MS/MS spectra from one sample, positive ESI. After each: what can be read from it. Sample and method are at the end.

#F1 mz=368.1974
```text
    x=188.0706 y=1000 <C11H10NO2+ loss of C10H16N2O>
    x=159.0917 y=637 <C10H11N2+>
    x=277.1335 y=591 <C18H17N2O+ loss of C3H9NO2>
    x=323.1391 y=573 <C19H19N2O3+ loss of C2H7N>
    x=205.0971 y=535 <C11H13N2O2+ loss of C10H13NO>
    x=130.0652 y=171 <C9H8N+>
    x=305.1284 y=146 <C19H17N2O2+ loss of C2H9NO>
    x=91.0548 y=136 <C7H7+>
    x=146.0601 y=73 <C9H8NO+>
    x=323.2569 y=61
```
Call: Best ion formula, uncertain: C21H26N3O3+. (p = 0.67). Retention time: 5.5 min.

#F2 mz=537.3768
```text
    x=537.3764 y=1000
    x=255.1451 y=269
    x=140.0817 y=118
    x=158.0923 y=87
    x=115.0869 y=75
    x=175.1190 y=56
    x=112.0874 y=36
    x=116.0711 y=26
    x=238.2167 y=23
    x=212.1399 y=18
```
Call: Fragments with one fitting formula: 158.0923 C6H12N3O2+, 140.0817 C6H10N3O+, 116.0711 C5H10NO2+, 115.0869 C5H11N2O+, 112.0874 C5H10N3+. No confident formula. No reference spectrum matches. Retention time: 5.6 min.

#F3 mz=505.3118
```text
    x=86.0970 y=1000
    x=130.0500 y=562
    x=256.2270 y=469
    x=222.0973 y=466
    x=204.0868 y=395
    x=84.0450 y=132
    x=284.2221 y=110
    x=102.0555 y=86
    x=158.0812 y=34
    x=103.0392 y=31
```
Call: Fragments with one fitting formula: 130.0500 C5H8NO3+, 102.0555 C4H8NO2+, 86.0970 C5H12N+. Commonly read as 86.0970 (leucine or isoleucine immonium), though other structures fit. No confident formula. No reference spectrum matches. Retention time: 5.6 min.

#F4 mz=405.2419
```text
    x=209.1901 y=1000 <C14H25O+ loss of C5H12N2O4S>
    x=162.0220 y=867 <C5H8NO3S+>
    x=116.0167 y=397 <C4H6NOS+>
    x=144.0114 y=294 <C5H6NO2S+>
    x=83.0862 y=136 <C6H11+>
    x=97.1017 y=126 <C7H13+>
    x=284.2033 y=113
    x=121.1015 y=111 <C9H13+>
    x=302.2138 y=106
    x=191.1797 y=87 <C14H23+>
```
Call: Best ion formula, uncertain: C19H37N2O5S+. Likely class: Carboxylic acids and derivatives. (p = 0.69). Retention time: 5.7 min.
Candidates for C19H36N2O5S [M+H]+, with the chance of each: CCCCCCCCCCCC(O)CC(=O)NC(CS)C(=O)NCC(=O)O (in silico) 0.16 | not listed 0.84

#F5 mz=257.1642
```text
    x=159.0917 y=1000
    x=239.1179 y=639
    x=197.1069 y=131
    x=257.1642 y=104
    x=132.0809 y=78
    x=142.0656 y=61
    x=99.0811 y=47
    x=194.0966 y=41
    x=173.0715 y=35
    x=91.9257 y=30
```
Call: Fragments with one fitting formula: 159.0917 C10H11N2+, 142.0656 C10H8N+, 132.0809 C9H10N+. Commonly read as 159.0917 (tryptophan immonium), though other structures fit. No confident formula. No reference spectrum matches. Retention time: 5.7 min.

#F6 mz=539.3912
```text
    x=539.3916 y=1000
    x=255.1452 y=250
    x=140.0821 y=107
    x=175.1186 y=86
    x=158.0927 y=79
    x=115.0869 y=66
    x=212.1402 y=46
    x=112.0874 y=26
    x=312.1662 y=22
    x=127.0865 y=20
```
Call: Fragments with one fitting formula: 158.0927 C6H12N3O2+, 140.0821 C6H10N3O+, 127.0865 C6H11N2O+, 115.0869 C5H11N2O+, 112.0874 C5H10N3+. No confident formula. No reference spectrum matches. Retention time: 5.9 min.

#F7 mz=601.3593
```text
    x=601.3598 y=1000 <C32H49N4O7+ (precursor)>
    x=264.1345 y=248 <C13H18N3O3+>
    x=136.0757 y=192 <C8H10NO+>
    x=375.1665 y=150 <C18H23N4O5+>
    x=330.1453 y=144 <C17H20N3O4+>
    x=129.0661 y=103 <C5H9N2O2+>
    x=130.0503 y=58 <C5H8NO3+>
    x=86.0971 y=35 <C5H12N+>
    x=202.0871 y=33 <C12H12NO2+>
    x=86.0605 y=32 <C4H8NO+>
```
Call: Best ion formula, uncertain: C32H49N4O7+. (p = 0.70). Retention time: 6.0 min.

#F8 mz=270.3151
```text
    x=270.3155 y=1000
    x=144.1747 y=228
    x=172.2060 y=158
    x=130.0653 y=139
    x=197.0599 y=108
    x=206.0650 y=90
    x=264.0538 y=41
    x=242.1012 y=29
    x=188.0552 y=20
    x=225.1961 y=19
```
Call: The ion is C18H40N+. Retention time: 6.2 min.

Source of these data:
Sample origin: Pseudomonas sp.
MS platform: Q-Exactive
Study design: Non-targeted MS/MS screening of three Pseudomonas isolates from agricultural soils that produce surfactant molecules. Cultures of each strain were analysed, apparently at different conditions or extraction types, alongside blanks and a QC.
Strain: SVMP4
Dataset: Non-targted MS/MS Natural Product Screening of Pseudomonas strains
Tags: Natural Product Discovery, Pseudomonas, MS/MS
